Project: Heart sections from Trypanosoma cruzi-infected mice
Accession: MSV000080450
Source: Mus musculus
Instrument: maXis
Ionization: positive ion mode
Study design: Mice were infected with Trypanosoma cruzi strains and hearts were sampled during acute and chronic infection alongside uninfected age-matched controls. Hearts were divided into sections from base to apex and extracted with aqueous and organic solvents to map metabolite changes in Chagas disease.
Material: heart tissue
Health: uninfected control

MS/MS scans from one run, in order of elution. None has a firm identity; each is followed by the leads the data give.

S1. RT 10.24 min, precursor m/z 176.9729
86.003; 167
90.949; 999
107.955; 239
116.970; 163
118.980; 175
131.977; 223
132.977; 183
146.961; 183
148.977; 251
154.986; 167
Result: Likely inorganic or metal-containing ion. This scan alone may not settle the call.

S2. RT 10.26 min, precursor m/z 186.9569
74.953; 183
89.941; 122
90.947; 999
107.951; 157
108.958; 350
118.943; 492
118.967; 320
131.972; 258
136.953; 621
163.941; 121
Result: Likely inorganic or metal-containing ion.

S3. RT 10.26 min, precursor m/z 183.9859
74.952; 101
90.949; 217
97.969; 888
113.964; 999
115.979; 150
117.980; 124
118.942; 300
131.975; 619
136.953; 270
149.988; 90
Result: Likely inorganic or metal-containing ion.

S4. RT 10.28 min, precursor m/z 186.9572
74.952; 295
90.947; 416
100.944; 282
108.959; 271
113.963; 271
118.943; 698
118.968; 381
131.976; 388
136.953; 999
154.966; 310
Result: Likely inorganic or metal-containing ion.

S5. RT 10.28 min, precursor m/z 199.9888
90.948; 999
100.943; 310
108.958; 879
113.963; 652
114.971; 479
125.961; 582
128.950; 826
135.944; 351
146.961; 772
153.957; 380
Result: Likely inorganic or metal-containing ion. This scan alone may not settle the call.

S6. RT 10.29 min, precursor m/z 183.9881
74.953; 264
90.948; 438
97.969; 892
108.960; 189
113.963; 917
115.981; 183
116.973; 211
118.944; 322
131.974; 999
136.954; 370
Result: Likely inorganic or metal-containing ion.

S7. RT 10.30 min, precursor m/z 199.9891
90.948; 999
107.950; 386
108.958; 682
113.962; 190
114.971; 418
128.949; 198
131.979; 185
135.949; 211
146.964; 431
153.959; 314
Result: Likely inorganic or metal-containing ion.

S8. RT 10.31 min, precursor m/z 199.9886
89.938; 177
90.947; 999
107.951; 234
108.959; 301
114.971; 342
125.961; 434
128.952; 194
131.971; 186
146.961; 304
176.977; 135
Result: Likely inorganic or metal-containing ion. This scan alone may not settle the call.

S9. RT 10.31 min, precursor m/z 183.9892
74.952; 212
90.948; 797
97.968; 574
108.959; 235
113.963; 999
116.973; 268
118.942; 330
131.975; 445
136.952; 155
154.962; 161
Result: Likely inorganic or metal-containing ion.

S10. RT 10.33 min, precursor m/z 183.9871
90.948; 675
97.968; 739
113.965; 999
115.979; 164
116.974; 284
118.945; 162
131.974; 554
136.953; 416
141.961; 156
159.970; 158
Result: Likely inorganic or metal-containing ion.

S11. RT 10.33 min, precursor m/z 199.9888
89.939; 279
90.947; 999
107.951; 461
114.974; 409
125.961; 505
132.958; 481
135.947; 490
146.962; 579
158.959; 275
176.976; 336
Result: Likely inorganic or metal-containing ion. This scan alone may not settle the call.

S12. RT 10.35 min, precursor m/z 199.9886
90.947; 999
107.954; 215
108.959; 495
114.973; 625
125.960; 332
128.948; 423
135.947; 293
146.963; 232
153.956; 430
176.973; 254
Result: Likely inorganic or metal-containing ion.

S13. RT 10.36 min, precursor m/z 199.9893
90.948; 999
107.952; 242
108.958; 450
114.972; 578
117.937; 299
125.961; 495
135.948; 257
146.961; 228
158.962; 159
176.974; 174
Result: Likely inorganic or metal-containing ion.

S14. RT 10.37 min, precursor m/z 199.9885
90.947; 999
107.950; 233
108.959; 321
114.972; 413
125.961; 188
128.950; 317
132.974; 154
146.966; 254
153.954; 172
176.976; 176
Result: Likely inorganic or metal-containing ion.

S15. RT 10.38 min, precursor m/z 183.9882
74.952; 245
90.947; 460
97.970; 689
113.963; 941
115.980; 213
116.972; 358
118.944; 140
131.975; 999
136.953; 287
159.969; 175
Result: Likely inorganic or metal-containing ion.
